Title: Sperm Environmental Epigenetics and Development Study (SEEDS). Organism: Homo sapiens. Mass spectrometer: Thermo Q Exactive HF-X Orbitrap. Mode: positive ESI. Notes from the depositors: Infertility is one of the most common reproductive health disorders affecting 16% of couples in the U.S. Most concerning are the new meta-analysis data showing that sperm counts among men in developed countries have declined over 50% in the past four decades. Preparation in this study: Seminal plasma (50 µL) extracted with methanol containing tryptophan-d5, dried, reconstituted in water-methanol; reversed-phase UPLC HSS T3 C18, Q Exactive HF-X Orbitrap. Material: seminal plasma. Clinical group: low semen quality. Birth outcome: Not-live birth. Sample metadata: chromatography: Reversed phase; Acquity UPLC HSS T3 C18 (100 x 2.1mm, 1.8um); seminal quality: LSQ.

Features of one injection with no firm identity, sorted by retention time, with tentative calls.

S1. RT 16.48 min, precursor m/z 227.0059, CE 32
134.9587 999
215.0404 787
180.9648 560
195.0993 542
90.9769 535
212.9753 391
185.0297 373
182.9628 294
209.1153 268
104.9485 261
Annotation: Likely nickel adduct ion: NiC6H12NO3Na+. The spectrum may be mixed.

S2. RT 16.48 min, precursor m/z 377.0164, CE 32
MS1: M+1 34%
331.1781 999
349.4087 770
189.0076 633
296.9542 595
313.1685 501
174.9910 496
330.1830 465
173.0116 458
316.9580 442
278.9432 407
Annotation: Likely inorganic or metal-containing ion. A better scan would help confirm this.

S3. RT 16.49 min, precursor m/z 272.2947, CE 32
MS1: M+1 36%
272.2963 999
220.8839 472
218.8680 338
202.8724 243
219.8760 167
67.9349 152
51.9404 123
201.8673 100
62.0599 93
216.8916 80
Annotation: Likely inorganic or metal-containing ion. A better scan would help confirm this.

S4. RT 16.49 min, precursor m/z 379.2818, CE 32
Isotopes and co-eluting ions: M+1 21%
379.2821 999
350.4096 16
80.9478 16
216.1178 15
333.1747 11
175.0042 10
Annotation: Ion formula C21H40NaO4+; adduct and structure open. This ion alone may not settle the call.

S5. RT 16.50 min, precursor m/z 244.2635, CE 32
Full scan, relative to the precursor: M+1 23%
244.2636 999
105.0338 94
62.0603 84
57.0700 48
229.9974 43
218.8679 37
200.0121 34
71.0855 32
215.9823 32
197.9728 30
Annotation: Likely formula C15H33NO ([M+H]+, ion C15H34NO+).

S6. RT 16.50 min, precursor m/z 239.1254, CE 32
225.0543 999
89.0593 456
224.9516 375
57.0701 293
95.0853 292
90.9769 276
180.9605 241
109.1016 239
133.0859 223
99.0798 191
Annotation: Likely metal adduct ion. A better scan would help confirm this. The spectrum may be mixed.

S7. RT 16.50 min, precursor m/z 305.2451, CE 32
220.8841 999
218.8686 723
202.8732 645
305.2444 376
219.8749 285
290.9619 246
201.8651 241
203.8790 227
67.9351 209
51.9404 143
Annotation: Ion formula C18H34NaO2+; adduct and structure open. This ion alone may not settle the call. Much of the strong signal is not assigned to this ion. The spectrum may be mixed.

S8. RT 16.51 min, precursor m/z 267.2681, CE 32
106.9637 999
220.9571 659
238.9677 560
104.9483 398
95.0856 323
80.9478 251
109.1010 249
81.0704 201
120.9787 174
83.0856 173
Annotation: Best ion formula, uncertain: C18H35O+. Much of the strong signal is not assigned to this ion. The spectrum may be mixed.

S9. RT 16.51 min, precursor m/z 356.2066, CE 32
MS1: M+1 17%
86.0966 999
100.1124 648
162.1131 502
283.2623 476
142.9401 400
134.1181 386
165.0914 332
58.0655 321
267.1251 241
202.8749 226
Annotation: Candidate ion formulas, none certain: C18H30NO6+ (score 0.73, explains 56%). If C18H30NO6+: fragments: 165.0914 C10H13O2+, 162.1131 C7H16NO3+, 134.1181 C6H16NO2+, 100.1124 C6H14N+, 86.0966 C5H12N+, 58.0655 C3H8N+. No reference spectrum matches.

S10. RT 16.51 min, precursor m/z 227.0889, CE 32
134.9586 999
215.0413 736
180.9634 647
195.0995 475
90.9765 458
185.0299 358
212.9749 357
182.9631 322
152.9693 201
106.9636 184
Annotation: Likely inorganic or metal-containing ion. The spectrum may be mixed.

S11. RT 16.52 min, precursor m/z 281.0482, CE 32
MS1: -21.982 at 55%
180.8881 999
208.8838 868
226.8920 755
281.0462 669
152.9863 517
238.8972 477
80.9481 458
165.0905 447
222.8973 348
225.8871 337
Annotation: Likely inorganic or metal-containing ion.

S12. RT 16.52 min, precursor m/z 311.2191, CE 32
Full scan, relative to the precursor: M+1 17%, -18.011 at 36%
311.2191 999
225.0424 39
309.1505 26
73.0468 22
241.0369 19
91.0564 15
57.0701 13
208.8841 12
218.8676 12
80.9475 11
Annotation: Likely magnesium adduct ion: MgC18H32ONa+.

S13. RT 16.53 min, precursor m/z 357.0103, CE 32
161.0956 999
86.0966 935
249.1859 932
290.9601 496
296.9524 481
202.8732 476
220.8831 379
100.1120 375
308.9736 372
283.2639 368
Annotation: Likely inorganic or metal-containing ion. A better scan would help confirm this. The spectrum may be mixed.

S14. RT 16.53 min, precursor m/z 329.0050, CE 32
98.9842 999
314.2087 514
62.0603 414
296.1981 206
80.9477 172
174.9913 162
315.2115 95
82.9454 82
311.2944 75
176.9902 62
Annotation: Likely inorganic or metal-containing ion. A better scan would help confirm this. The spectrum may be mixed.

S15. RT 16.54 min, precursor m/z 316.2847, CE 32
106.0864 999 (C4H12NO2+)
88.0758 557 (C4H10NO+)
57.0702 243 (C4H9+)
70.0653 201 (C4H8N+)
298.3103 176
71.0857 174 (C5H11+)
85.1010 113 (C6H13+)
102.0912 77 (C5H12NO+)
134.0816 68 (C5H12NO3+)
79.0739 61
Annotation: Likely formula C18H37NO3 ([M+H]+, ion C18H38NO3+). The spectrum may be mixed.
Chance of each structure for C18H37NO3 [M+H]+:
  N,N-bis(2-hydroxyethyl)tetradecanamide, CCCCCCCCCCCCCC(=O)N(CCO)CCO, p=25%
  something else, p=75%

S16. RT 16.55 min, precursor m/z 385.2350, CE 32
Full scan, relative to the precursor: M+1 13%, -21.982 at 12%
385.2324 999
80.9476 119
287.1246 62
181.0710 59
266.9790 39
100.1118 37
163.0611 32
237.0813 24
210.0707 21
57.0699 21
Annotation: By mass alone: 163.0611 C7H7N4O+, 100.1118 C6H14N+, 57.0699 C4H9+. Formula: undetermined. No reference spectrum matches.

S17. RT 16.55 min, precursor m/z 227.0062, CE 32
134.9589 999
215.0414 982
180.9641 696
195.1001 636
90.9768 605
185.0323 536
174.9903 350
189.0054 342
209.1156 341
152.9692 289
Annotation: Likely nickel adduct ion: NiC6H12NO3Na+. The spectrum may be mixed.

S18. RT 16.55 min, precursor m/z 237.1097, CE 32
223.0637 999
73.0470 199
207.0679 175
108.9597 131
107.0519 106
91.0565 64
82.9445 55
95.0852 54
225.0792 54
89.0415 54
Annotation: Likely siloxane background ion. The spectrum may be mixed.

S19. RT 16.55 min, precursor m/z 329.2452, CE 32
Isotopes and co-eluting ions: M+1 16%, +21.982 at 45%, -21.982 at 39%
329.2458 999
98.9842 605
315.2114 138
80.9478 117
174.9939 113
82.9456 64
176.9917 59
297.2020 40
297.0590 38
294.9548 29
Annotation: Likely formula C20H34O2 ([M+Na]+, ion C20H34NaO2+). This ion alone may not settle the call.

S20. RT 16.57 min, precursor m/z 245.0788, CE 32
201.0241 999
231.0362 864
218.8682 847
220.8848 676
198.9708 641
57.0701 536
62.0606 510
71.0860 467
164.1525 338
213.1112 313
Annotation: By mass alone: 71.0860 C5H11+, 62.0606 C2H8NO+, 57.0701 C4H9+. Formula: undetermined. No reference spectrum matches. The spectrum may be mixed.

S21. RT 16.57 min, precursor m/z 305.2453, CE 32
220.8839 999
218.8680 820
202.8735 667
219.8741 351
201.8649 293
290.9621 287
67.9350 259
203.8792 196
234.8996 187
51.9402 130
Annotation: Ion formula C18H34NaO2+; adduct and structure open. This ion alone may not settle the call. Much of the strong signal is not assigned to this ion. The spectrum may be mixed.

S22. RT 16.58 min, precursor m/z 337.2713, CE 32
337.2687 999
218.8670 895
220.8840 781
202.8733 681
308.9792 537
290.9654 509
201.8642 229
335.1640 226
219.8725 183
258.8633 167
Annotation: Formula: undetermined. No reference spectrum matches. The spectrum may be mixed.

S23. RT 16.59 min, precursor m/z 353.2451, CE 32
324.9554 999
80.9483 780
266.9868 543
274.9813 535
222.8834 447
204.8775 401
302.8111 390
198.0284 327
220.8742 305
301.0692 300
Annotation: Ion formula C22H34NaO2+; adduct and structure open. This ion alone may not settle the call. The spectrum may be mixed.

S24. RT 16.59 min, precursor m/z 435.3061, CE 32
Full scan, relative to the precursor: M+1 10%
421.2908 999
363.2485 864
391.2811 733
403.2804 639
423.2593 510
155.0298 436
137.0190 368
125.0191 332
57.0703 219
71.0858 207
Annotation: Neutral losses: CH4O to 403.2804. Candidate ion formulas, none certain: C21H43N2O7+ (score 0.54, explains 83%). If C21H43N2O7+: main product ions: 421.2908 C20H41N2O7+, 403.2804 C20H39N2O6+, 391.2811 C19H39N2O6+, 363.2485 C17H35N2O6+, 155.0298 C2H7N2O6+, 137.0190 C2H5N2O5+, 71.0858 C5H11+, 57.0703 C4H9+. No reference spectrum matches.

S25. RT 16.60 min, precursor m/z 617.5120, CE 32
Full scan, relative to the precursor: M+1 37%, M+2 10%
617.5128 999 (precursor)
339.2907 15 (C21H39O3+)
80.9473 13
83.0860 10 (C6H11+)
Annotation: Best ion formula, uncertain: C37H70NaO5+.

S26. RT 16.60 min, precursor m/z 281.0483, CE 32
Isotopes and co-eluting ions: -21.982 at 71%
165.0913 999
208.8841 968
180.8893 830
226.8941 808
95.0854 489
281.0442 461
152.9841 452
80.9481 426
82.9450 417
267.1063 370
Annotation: Likely inorganic or metal-containing ion.

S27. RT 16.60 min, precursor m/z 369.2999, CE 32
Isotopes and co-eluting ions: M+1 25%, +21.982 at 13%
369.2988 999 (precursor)
337.1818 212
57.0702 206 (C4H9+)
71.0858 176 (C5H11+)
95.0856 140 (C7H11+)
85.1011 116 (C6H13+)
109.1012 109 (C8H13+)
355.2005 101
81.0700 92 (C6H9+)
335.1710 69
Annotation: Ion formula C22H41O4+; adduct and structure open.

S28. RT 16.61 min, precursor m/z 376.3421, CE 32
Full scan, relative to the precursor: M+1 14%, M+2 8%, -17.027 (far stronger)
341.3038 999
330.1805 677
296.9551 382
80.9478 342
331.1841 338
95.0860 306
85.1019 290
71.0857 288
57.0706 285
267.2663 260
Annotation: Ion formula C21H46NO4+; adduct and structure open.

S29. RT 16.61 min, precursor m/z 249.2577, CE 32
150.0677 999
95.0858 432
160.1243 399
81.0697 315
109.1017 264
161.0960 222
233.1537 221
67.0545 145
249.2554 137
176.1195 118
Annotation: Ion formula C18H33+; adduct and structure open. The spectrum may be mixed.

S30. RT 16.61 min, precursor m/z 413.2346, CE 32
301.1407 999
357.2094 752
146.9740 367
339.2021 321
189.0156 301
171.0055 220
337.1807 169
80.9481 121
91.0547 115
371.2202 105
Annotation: By mass alone: 91.0547 C7H7+. Formula: undetermined. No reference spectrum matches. The spectrum may be mixed.

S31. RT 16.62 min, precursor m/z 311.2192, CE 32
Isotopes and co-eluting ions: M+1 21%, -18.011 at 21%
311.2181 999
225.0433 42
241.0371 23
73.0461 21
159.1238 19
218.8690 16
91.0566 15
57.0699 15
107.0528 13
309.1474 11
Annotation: Likely magnesium adduct ion: MgC18H32ONa+.

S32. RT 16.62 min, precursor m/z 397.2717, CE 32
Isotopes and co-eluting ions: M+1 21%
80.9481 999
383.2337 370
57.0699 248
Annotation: Ion formula C21H42KO4+; adduct and structure open. This ion alone may not settle the call.

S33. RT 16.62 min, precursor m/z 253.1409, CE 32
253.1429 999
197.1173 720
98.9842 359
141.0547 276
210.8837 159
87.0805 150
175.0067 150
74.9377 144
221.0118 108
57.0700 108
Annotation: By mass alone: 87.0805 C5H11O+, 57.0700 C4H9+. Formula: undetermined. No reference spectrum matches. The spectrum may be mixed.

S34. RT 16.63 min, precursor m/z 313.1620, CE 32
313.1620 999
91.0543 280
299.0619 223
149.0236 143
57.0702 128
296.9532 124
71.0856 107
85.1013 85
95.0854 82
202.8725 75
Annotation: By mass alone: 95.0854 C7H11+, 91.0543 C7H7+, 85.1013 C6H13+, 71.0856 C5H11+, 57.0702 C4H9+. Often a marker: 91.0543 (benzyl or tropylium); isomers are possible. Formula: undetermined. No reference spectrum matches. The spectrum may be mixed.
